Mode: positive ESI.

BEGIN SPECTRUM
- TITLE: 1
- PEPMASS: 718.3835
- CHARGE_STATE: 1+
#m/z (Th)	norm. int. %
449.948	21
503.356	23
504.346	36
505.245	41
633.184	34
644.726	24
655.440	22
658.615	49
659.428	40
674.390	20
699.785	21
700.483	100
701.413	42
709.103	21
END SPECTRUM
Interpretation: Best ion formula, uncertain: C35H62NO10P2+. Another ion of the same compound would help confirm this. Much of the strong signal is not assigned to this ion. Observed at 513 s.

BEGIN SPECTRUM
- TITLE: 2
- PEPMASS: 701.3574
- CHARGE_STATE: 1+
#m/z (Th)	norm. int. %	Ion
189.031	14	C7H10O4P+
241.063	21	C11H14O4P+
245.094	37	C11H18O4P+
301.156	3
345.146	2
401.209	100	C20H34O6P+
END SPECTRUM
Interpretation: Best ion formula, uncertain: C35H59O10P2+. Observed at 515 s.

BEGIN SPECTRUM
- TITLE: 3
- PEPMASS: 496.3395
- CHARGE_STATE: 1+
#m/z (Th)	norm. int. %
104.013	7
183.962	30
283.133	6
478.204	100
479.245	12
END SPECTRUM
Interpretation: Best ion formula, uncertain: C24H51NO7P+. Much of the strong signal is not assigned to this ion. Observed at 517 s.

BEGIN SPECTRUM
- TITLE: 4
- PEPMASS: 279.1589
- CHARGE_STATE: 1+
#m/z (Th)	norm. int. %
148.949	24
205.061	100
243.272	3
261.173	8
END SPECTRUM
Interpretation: Ion formula C16H23O4+; adduct and structure open. This scan alone may not settle the call. Much of the strong signal is not assigned to this ion. Observed at 534 s.

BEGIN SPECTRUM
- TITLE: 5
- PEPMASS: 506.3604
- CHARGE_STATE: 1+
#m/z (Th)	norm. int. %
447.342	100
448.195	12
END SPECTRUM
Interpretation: Ion formula C26H53NO6P+; adduct and structure open. This scan alone may not settle the call. Much of the strong signal is not assigned to this ion. Observed at 546 s.

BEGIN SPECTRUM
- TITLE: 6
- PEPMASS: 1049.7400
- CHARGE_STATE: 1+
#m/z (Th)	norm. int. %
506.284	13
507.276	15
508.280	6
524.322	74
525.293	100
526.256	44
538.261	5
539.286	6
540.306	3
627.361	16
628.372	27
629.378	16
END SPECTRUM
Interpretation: Best ion formula, uncertain: C52H109N2O14P2+. The selected precursor is its M+2 isotope peak. Observed at 548 s.

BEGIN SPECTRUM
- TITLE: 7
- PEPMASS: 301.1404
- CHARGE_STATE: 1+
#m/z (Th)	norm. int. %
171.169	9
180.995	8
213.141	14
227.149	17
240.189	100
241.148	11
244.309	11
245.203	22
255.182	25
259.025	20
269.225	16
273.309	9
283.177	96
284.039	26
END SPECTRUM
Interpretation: Ion formula C16H22NaO4+; adduct and structure open. Another ion of the same compound would help confirm this. Much of the strong signal is not assigned to this ion. Observed at 566 s.

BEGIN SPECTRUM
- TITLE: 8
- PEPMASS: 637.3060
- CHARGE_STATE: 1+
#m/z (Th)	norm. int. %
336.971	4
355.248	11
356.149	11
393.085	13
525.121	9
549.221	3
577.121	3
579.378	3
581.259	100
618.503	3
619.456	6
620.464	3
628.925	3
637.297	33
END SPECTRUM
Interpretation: Best ion formula, uncertain: C33H51O8P2+. This scan alone may not settle the call. Observed at 581 s.

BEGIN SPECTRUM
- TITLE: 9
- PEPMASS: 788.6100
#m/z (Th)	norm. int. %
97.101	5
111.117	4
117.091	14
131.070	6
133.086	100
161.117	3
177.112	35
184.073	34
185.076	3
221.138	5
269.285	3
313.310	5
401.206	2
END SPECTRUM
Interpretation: Fragments with one fitting formula: 133.086 C6H13O3+, 131.070 C6H11O3+, 117.091 C6H13O2+, 97.101 C7H13+. Possible markers: 133.086 (polyethylene glycol unit). No formula scored well. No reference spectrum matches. Observed at 584 s.

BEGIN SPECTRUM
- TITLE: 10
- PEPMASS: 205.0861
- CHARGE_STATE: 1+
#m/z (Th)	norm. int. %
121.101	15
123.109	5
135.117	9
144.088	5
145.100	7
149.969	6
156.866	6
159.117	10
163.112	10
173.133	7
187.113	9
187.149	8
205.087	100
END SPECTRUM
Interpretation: Best ion formula, uncertain: C12H13O3+. This scan alone may not settle the call. Observed at 588 s.

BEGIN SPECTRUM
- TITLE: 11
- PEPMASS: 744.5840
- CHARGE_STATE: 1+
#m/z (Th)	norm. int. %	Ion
97.101	7	C7H13+
99.117	2
111.117	5	C8H15+
117.091	13	C6H13O2+
131.071	5	C6H11O3+
133.086	100	C6H13O3+
135.101	3
175.097	4
177.112	30	C8H17O4+
184.074	10
221.139	4
561.414	3
670.392	2
END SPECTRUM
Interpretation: Tentatively CCCCCCCCCCCCCCCCOCCOCCOCCOCCOCCOCCOCCOCCOCCOCCOCCO or a related isomer (C38H78O12, [M+NH4]+). Class: Organooxygen compounds. Observed at 589 s.
Chance of each structure for C38H78O12 [M+NH4]+: CCCCCCCCCCCCCCCCOCCOCCOCCOCCOCCOCCOCCOCCOCCOCCOCCO 0.62 | something else 0.38

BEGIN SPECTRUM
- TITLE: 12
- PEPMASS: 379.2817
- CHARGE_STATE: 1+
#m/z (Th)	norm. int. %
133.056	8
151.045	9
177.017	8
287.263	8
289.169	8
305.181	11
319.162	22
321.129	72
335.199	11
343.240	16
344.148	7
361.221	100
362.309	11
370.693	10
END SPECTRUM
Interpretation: Ion formula C21H40NaO4+; adduct and structure open. Another ion of the same compound would help confirm this. Much of the strong signal is not assigned to this ion. Observed at 594 s.

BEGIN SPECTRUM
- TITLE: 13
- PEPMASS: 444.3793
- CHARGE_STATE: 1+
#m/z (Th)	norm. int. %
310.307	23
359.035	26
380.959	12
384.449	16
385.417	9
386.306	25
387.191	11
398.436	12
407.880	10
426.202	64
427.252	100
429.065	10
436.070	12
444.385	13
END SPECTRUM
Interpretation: Reads as siloxane background ion. This scan alone may not settle the call. Observed at 597 s.

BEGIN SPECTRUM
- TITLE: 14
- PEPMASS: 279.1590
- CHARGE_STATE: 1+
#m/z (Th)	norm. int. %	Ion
95.085	3
109.101	2
123.117	3
137.133	2
149.024	100	C8H5O3+
261.221	3
END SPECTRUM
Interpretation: Tentatively Dibutyl phthalate, CCCCOC(=O)c1ccccc1C(=O)OCCCC or a related isomer (C16H22O4, [M+H]+). Class: Benzene and substituted derivatives. Observed at 603 s.
Chance of each structure for C16H22O4 [M+H]+: Dibutyl phthalate, CCCCOC(=O)c1ccccc1C(=O)OCCCC 0.52 | Diisobutyl phthalate, CC(C)COC(=O)c1ccccc1C(=O)OCC(C)C 0.07 | MEHP, CCCCC(CC)COC(=O)c1ccccc1C(=O)O 0.05 | something else 0.36

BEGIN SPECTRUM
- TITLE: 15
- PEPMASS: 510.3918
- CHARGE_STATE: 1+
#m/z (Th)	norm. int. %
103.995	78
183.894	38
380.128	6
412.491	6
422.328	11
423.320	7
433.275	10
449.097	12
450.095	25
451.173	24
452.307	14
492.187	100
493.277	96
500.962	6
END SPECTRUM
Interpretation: Ion formula C26H57NO6P+; adduct and structure open. This scan alone may not settle the call. Much of the strong signal is not assigned to this ion. Observed at 605 s.

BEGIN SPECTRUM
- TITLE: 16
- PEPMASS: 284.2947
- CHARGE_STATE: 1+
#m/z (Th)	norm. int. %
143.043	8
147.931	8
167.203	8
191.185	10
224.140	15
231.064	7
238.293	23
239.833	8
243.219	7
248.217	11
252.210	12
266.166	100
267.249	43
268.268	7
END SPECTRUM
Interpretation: Best ion formula, uncertain: C18H38NO+. Much of the strong signal is not assigned to this ion. Observed at 623 s.

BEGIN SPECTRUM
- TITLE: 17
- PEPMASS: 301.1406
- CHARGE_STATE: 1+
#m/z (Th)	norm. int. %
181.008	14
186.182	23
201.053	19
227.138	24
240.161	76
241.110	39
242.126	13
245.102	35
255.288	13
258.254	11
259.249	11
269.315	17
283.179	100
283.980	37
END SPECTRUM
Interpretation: Ion formula C16H22NaO4+; adduct and structure open. Another ion of the same compound would help confirm this. Much of the strong signal is not assigned to this ion. Observed at 624 s.

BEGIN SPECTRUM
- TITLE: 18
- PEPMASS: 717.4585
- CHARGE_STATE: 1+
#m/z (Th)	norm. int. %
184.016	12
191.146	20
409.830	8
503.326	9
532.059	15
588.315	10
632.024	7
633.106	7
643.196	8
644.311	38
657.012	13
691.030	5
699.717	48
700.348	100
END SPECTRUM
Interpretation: Best ion formula, uncertain: C42H61N4O6+. This scan alone may not settle the call. Much of the strong signal is not assigned to this ion. Observed at 631 s.

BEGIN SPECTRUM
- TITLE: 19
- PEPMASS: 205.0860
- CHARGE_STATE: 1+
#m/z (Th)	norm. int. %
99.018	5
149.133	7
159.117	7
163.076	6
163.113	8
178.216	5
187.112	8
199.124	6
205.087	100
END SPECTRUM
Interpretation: Best ion formula, uncertain: C12H13O3+. This scan alone may not settle the call. Observed at 639 s.

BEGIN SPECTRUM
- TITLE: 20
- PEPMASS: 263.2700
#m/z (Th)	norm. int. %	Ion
104.992	27
132.138	100	C7H18NO+
245.227	6
END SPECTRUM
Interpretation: Best ion formula, uncertain: C14H35N2O2+. This scan alone may not settle the call. Observed at 642 s.

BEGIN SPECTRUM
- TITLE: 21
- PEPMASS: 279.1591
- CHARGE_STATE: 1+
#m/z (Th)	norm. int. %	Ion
95.085	3
149.023	100	C8H5O3+
END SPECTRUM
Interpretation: Tentatively Dibutyl phthalate, CCCCOC(=O)c1ccccc1C(=O)OCCCC or a related isomer (C16H22O4, [M+H]+). Class: Benzene and substituted derivatives. Observed at 650 s.
Chance of each structure for C16H22O4 [M+H]+: Dibutyl phthalate, CCCCOC(=O)c1ccccc1C(=O)OCCCC 0.52 | Diisobutyl phthalate, CC(C)COC(=O)c1ccccc1C(=O)OCC(C)C 0.07 | MEHP, CCCCC(CC)COC(=O)c1ccccc1C(=O)O 0.05 | something else 0.36

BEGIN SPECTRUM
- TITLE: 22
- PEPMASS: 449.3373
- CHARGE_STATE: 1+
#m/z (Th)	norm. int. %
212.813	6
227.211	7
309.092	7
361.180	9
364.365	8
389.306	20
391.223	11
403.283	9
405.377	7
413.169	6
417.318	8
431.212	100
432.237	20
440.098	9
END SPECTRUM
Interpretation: Best ion formula, uncertain: C26H45N2O4+. This scan alone may not settle the call. Much of the strong signal is not assigned to this ion. Observed at 684 s.

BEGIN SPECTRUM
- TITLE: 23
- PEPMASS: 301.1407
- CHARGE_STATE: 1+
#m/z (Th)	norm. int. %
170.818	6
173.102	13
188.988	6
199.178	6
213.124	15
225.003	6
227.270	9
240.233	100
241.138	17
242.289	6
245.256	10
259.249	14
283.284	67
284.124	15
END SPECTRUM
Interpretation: Best ion formula, uncertain: C16H22NaO4+. Much of the strong signal is not assigned to this ion. Observed at 685 s.

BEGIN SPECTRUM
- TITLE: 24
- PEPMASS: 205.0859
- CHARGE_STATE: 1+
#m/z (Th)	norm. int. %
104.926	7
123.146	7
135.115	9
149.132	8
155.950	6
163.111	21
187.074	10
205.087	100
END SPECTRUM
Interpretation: Ion formula C12H13O3+; adduct and structure open. This scan alone may not settle the call. Observed at 698 s.

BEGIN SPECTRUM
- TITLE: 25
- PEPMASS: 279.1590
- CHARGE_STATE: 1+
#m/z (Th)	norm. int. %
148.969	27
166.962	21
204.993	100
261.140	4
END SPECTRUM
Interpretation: Ion formula C16H23O4+; adduct and structure open. This scan alone may not settle the call. Much of the strong signal is not assigned to this ion. Observed at 703 s.

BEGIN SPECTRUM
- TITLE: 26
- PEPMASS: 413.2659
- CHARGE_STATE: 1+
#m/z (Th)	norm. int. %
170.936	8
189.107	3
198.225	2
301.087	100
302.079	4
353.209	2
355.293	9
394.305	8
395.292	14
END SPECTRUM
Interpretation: Best ion formula, uncertain: C24H38NaO4+. This scan alone may not settle the call. Much of the strong signal is not assigned to this ion. Observed at 706 s.

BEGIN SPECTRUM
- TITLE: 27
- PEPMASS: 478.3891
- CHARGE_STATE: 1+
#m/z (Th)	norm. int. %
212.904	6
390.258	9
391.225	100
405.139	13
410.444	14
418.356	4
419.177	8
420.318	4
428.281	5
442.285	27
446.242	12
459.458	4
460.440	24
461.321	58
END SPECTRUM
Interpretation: Best ion formula, uncertain: C29H52NO4+. This scan alone may not settle the call. Much of the strong signal is not assigned to this ion. Observed at 707 s.

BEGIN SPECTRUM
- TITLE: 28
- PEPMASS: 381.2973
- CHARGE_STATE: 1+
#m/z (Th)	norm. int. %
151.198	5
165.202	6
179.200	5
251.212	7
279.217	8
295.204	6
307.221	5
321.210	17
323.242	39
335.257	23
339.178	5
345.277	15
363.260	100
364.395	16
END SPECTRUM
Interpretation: Best ion formula, uncertain: C21H42NaO4+. This scan alone may not settle the call. Much of the strong signal is not assigned to this ion. Observed at 709 s.

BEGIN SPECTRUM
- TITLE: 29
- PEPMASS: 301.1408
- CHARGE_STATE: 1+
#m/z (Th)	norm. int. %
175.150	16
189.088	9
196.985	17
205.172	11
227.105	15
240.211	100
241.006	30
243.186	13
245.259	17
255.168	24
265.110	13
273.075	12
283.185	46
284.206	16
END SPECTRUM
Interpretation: Best ion formula, uncertain: C16H22NaO4+. Much of the strong signal is not assigned to this ion. Observed at 722 s.

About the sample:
Instrument: LTQ Velos ETD
Study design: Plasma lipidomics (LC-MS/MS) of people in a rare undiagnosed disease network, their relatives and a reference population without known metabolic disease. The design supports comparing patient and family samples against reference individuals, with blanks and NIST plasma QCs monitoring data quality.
Method: LC-MS/MS lipidomics positive mode
Run type: pooled QC
Data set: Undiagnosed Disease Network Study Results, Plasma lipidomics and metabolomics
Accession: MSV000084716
